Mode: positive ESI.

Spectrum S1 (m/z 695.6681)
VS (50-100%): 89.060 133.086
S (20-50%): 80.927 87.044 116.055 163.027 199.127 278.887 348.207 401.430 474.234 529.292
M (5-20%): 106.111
Low-mass fragments fit 89.060 C4H9O2+, 87.044 C4H7O2+. Retention 71 s. Collision energy 35.

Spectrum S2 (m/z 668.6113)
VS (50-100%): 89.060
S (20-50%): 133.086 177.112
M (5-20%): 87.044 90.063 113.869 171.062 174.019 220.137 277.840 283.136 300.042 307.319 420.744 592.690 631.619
Low-mass fragments fit 89.060 C4H9O2+, 87.044 C4H7O2+. Retention 73 s. Collision energy 35.

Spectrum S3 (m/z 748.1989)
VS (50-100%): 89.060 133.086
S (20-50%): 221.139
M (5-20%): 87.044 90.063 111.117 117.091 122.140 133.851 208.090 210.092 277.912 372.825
Low-mass fragments fit 117.091 C6H13O2+, 111.117 C8H15+, 89.060 C4H9O2+, 87.044 C4H7O2+. Retention 75 s. Collision energy 35.

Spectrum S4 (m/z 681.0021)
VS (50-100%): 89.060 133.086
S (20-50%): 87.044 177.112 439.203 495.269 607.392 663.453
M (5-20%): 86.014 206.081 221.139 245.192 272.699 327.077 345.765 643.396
Low-mass fragments fit 89.060 C4H9O2+, 87.044 C4H7O2+. Retention 75 s. Collision energy 35.

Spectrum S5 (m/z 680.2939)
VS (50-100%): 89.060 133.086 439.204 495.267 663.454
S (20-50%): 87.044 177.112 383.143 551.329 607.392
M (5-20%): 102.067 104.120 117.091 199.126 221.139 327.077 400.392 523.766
Low-mass fragments fit 117.091 C6H13O2+, 89.060 C4H9O2+, 87.044 C4H7O2+. Retention 76 s. Collision energy 35.

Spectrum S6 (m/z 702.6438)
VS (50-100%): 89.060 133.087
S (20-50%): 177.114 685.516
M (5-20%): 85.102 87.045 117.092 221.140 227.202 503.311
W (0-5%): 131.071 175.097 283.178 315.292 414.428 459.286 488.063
Low-mass fragments fit 89.060 C4H9O2+, 87.045 C4H7O2+, 85.102 C6H13+. Retention 76 s. Collision energy 35.

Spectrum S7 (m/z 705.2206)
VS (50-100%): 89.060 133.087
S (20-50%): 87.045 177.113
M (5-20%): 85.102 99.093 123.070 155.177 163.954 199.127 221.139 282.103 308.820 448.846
Low-mass fragments fit 89.060 C4H9O2+, 87.045 C4H7O2+, 85.102 C6H13+. Retention 76 s. Collision energy 35.

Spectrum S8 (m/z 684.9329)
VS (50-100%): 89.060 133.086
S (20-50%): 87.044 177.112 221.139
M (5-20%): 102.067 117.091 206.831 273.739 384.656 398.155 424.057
Low-mass fragments fit 117.091 C6H13O2+, 89.060 C4H9O2+, 87.044 C4H7O2+. Retention 76 s. Collision energy 35.

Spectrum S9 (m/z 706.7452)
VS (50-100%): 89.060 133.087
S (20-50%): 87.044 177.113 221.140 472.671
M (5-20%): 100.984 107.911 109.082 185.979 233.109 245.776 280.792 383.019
Low-mass fragments fit 89.060 C4H9O2+, 87.044 C4H7O2+. Retention 77 s. Collision energy 35.

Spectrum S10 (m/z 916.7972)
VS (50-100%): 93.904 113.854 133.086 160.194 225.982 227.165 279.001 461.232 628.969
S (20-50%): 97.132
Best ion formula, uncertain: C57H106NO7+. Much of the strong signal is not assigned to this ion. Retention 77 s. Collision energy 35.

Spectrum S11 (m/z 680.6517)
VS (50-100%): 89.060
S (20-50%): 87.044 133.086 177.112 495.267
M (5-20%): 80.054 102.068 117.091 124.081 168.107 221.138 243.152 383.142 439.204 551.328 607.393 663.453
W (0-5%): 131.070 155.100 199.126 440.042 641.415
Low-mass fragments fit 117.091 C6H13O2+, 89.060 C4H9O2+, 87.044 C4H7O2+. Retention 79 s. Collision energy 35.

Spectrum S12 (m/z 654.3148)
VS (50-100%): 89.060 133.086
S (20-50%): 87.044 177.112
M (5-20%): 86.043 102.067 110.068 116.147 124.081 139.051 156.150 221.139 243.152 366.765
Low-mass fragments fit 139.051 C6H7N2O2+, 89.060 C4H9O2+, 87.044 C4H7O2+. Retention 80 s. Collision energy 35.

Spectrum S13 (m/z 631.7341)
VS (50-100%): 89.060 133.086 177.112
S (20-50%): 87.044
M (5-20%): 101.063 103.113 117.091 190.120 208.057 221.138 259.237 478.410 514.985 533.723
Low-mass fragments fit 117.091 C6H13O2+, 89.060 C4H9O2+, 87.044 C4H7O2+. Retention 80 s. Collision energy 35.

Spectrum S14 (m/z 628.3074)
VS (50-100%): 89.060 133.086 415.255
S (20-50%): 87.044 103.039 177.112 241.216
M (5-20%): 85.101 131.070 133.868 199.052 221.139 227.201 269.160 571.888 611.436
Ranked ion formulas (unconfirmed): C25H52NNaO13P+, score 0.42. Low-mass fragments fit 131.070 C6H11O3+, 103.039 C4H7O3+, 89.060 C4H9O2+, 87.044 C4H7O2+, 85.101 C6H13+. Retention 81 s. Collision energy 35.

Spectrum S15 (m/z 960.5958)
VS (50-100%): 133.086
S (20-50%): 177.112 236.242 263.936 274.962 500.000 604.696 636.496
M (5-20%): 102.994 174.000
[M+NH4]+ of C42H86O22; best candidate, uncertain: OCCOCCOCCOCCOCCOCCOCCOCCOCCOCCOCCOCCOCCOCCOCCOCCOCCOCCOCCOCCOCCO. Retention 81 s. Collision energy 35.

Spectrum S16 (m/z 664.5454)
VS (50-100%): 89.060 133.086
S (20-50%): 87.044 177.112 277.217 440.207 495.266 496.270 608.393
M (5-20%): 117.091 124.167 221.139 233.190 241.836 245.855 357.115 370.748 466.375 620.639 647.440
Low-mass fragments fit 117.091 C6H13O2+, 89.060 C4H9O2+, 87.044 C4H7O2+. The spectrum may be mixed. Retention 83 s. Collision energy 35.

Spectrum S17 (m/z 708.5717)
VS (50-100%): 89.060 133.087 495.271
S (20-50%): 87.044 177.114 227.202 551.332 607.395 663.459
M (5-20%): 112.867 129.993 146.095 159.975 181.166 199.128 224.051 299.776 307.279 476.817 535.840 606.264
Low-mass fragments fit 89.060 C4H9O2+, 87.044 C4H7O2+. Retention 83 s. Collision energy 35.

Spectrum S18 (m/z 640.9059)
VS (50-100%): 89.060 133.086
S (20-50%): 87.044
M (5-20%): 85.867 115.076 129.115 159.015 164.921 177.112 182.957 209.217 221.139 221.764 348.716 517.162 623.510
Low-mass fragments fit 115.076 C6H11O2+, 89.060 C4H9O2+, 87.044 C4H7O2+. Retention 84 s. Collision energy 35.

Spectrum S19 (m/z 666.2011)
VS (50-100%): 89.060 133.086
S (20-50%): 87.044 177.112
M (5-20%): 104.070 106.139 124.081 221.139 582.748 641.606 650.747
Low-mass fragments fit 89.060 C4H9O2+, 87.044 C4H7O2+. Retention 84 s. Collision energy 35.

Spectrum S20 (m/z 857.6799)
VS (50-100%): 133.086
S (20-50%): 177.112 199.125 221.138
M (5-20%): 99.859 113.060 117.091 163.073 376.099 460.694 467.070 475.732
Low-mass fragments fit 117.091 C6H13O2+, 113.060 C6H9O2+. Retention 84 s. Collision energy 35.

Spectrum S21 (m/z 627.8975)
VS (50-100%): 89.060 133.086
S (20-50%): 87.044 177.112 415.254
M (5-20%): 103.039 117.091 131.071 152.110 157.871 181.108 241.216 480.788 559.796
Low-mass fragments fit 131.071 C6H11O3+, 117.091 C6H13O2+, 103.039 C4H7O3+, 89.060 C4H9O2+, 87.044 C4H7O2+. Retention 85 s. Collision energy 35.

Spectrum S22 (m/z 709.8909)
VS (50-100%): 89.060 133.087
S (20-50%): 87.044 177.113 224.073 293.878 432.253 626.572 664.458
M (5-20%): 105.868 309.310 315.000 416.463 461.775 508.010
Low-mass fragments fit 89.060 C4H9O2+, 87.044 C4H7O2+. Retention 85 s. Collision energy 35.

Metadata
Sample origin: Homo sapiens
Instrument: Obitrap ID-X Tribrid
Sample: decomposition stage: Fresh; clinical group: deceased body donor; time: 2-10 days (fresh, pre-placement); method: reversed-phase C18, positive ESI, lipidomics; material: tibial bone
Study: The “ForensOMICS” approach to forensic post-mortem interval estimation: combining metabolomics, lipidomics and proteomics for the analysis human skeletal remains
